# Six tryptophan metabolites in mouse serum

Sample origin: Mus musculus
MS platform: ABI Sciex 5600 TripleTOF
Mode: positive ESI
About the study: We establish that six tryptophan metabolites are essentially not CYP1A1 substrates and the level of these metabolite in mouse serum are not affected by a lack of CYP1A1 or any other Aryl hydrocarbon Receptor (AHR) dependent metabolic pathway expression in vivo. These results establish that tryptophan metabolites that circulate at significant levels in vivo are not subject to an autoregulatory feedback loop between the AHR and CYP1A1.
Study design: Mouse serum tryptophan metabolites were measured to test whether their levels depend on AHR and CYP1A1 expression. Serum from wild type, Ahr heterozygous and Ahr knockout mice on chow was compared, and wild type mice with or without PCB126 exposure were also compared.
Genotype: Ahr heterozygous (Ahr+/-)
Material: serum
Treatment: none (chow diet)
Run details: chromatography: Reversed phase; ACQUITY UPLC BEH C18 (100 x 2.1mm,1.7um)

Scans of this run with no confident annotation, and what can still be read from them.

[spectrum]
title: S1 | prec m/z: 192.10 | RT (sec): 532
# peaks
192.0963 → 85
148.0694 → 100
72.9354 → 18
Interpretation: Reads as inorganic or metal-containing ion. A better scan would help confirm this. (p = 0.78)

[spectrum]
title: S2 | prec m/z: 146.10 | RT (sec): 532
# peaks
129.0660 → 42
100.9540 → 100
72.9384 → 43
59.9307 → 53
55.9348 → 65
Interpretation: Reads as inorganic or metal-containing ion. A better scan would help confirm this. (p = 0.78)

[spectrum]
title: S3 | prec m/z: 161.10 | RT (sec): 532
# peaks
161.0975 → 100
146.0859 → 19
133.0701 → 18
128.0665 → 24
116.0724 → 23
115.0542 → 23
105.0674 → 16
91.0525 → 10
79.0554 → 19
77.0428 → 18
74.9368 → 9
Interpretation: Reads as inorganic or metal-containing ion. A better scan would help confirm this. (p = 0.78)

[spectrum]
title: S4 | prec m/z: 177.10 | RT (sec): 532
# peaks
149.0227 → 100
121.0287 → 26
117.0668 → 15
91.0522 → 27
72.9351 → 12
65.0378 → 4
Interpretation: Reads as inorganic or metal-containing ion. A better scan would help confirm this. (p = 0.78)

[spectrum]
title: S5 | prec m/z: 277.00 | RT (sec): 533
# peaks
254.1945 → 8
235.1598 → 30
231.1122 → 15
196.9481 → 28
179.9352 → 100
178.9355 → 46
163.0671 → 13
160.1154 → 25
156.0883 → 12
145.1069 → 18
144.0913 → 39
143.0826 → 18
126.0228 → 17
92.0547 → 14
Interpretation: Reads as inorganic or metal-containing ion. A better scan would help confirm this. (p = 0.78)

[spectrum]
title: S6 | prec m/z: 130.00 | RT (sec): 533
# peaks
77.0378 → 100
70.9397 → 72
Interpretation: Reads as inorganic or metal-containing ion. A better scan would help confirm this. (p = 0.78)

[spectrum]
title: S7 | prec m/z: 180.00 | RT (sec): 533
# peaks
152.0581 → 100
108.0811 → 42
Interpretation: Reads as inorganic or metal-containing ion. A better scan would help confirm this. (p = 0.78)

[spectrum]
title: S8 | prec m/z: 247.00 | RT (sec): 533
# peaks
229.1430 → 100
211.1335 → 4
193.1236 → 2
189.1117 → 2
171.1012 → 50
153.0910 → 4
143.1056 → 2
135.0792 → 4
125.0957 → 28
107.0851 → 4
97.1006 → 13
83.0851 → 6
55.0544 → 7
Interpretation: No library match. No confident formula. By mass alone: 55.0544 C4H7+.

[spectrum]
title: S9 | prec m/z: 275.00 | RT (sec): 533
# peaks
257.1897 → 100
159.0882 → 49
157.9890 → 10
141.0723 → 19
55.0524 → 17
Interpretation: Reads as inorganic or metal-containing ion. A better scan would help confirm this. (p = 0.78)

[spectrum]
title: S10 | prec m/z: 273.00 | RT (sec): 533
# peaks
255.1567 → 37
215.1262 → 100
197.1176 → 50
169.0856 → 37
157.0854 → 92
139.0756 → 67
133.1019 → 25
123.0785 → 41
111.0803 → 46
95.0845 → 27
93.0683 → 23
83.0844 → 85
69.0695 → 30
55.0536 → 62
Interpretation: Reads as inorganic or metal-containing ion. A better scan would help confirm this. (p = 0.78)

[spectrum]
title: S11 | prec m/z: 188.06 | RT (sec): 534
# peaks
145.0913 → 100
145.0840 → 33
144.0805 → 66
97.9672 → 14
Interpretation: Reads as inorganic or metal-containing ion. A better scan would help confirm this. (p = 0.78)

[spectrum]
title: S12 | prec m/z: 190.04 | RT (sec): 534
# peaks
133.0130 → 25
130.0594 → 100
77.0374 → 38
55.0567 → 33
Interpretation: Reads as inorganic or metal-containing ion. A better scan would help confirm this. (p = 0.78)

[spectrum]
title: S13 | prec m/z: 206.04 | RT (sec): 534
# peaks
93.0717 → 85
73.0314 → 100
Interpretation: Reads as inorganic or metal-containing ion. A better scan would help confirm this. (p = 0.78)

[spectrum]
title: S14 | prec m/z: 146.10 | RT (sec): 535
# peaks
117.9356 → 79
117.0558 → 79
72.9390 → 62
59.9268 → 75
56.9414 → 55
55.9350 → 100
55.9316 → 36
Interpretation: Reads as inorganic or metal-containing ion. A better scan would help confirm this. (p = 0.78)

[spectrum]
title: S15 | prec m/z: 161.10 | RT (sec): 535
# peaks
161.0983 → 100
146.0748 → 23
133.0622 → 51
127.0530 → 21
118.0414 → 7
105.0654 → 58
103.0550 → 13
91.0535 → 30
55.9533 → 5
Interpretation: Reads as inorganic or metal-containing ion. A better scan would help confirm this. (p = 0.78)

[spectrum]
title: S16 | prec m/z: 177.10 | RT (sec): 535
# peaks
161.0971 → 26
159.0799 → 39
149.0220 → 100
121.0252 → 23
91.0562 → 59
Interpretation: Reads as inorganic or metal-containing ion. A better scan would help confirm this. (p = 0.78)

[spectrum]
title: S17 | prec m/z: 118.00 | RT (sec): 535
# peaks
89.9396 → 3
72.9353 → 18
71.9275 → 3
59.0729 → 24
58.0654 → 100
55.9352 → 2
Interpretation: Reads as inorganic or metal-containing ion. A better scan would help confirm this. (p = 0.78)

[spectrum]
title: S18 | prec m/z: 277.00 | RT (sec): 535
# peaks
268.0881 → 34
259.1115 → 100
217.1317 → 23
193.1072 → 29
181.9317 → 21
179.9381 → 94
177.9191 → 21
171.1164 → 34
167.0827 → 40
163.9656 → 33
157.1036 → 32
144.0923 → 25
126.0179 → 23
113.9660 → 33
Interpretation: Reads as inorganic or metal-containing ion. A better scan would help confirm this. (p = 0.78)

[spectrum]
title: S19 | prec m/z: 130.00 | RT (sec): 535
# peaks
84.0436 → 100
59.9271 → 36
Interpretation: Reads as inorganic or metal-containing ion. A better scan would help confirm this. (p = 0.78)

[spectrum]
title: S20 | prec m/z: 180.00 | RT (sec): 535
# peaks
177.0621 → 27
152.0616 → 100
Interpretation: Reads as inorganic or metal-containing ion. A better scan would help confirm this. (p = 0.78)

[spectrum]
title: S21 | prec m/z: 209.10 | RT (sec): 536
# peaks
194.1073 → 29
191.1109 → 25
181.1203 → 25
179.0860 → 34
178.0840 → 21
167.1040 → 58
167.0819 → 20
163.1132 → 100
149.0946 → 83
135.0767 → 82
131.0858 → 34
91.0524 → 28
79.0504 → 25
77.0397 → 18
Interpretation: Reads as inorganic or metal-containing ion. A better scan would help confirm this. (p = 0.78)

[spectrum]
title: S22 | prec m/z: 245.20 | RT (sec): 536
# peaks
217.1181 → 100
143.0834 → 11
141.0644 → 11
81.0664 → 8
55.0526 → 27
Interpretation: Reads as inorganic or metal-containing ion. A better scan would help confirm this. (p = 0.78)

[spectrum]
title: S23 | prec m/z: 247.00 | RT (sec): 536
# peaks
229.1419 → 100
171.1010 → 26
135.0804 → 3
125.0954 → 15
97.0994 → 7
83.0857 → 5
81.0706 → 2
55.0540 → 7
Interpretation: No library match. No confident formula. By mass alone: 55.0540 C4H7+.

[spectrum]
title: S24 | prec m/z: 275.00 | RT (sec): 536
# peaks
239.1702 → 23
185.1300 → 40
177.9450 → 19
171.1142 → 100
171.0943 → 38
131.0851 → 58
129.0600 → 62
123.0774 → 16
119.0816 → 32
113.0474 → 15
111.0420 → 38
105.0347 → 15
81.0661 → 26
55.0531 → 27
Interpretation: Reads as inorganic or metal-containing ion. A better scan would help confirm this. (p = 0.78) The spectrum may be mixed.

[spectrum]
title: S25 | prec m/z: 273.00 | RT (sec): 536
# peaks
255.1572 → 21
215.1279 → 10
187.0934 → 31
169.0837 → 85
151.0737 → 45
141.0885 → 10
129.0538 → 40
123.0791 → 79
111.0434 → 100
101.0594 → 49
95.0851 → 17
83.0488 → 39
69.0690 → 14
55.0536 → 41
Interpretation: Reads as inorganic or metal-containing ion. A better scan would help confirm this. (p = 0.78)

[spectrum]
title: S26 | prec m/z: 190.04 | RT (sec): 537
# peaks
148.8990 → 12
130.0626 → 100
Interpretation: Reads as inorganic or metal-containing ion. A better scan would help confirm this. (p = 0.78)

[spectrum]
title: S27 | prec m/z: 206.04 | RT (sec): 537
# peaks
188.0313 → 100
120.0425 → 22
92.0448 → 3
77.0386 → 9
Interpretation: Reads as inorganic or metal-containing ion. A better scan would help confirm this. (p = 0.78)

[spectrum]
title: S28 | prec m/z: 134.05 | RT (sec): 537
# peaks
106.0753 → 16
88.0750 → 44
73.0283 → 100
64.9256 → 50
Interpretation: Reads as inorganic or metal-containing ion. A better scan would help confirm this. (p = 0.78)

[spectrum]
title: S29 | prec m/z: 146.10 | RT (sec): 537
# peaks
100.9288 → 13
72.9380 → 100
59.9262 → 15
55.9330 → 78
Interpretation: Reads as inorganic or metal-containing ion. A better scan would help confirm this. (p = 0.78)
